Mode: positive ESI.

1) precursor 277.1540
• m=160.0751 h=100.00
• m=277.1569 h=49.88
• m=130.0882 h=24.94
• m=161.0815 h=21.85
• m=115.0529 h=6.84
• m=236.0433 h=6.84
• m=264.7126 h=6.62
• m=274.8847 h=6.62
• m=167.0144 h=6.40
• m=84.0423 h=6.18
C15H21N2O3+; most likely C15H20N2O3 as [M+H]+. No structure assigned. (p = 0.81). Observed at 2.0 min.
Structure candidates for C15H20N2O3 [M+H]+, most likely first: 0.04 tert-butyl N-[2-(5-hydroxy-1H-indol-3-yl)ethyl]carbamate, CC(C)(C)OC(=O)NCCc1c[nH]c2ccc(O)cc12; 0.04 CC(C)N(CCc1c[nH]c2ccc(O)cc12)CC(=O)O (in silico); 0.03 CC(C)OCC(=O)NCCc1c[nH]c2ccc(O)cc12; 0.89 other
Peak formulas, by exact mass: 115.0529 C9H7+; 160.0751 C10H10NO+; 277.1569 precursor

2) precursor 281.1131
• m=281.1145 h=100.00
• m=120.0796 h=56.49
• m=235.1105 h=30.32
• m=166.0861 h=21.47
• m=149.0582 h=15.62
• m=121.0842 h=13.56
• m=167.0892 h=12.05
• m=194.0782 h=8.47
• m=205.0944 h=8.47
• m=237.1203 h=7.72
C13H17N2O5+; most likely C13H16N2O5 as [M+H]+. No structure assigned. Observed at 1.9 min.

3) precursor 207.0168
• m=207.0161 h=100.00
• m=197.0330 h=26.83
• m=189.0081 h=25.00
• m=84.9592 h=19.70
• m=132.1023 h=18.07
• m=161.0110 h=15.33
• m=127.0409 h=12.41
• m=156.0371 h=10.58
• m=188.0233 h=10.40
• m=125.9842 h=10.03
Precursor loses CH2O2 to 161.0110. Observed at 0.6 min.

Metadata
Sample origin: Mus musculus
MS platform: maXis
Health: autism spectrum disorder model
Project: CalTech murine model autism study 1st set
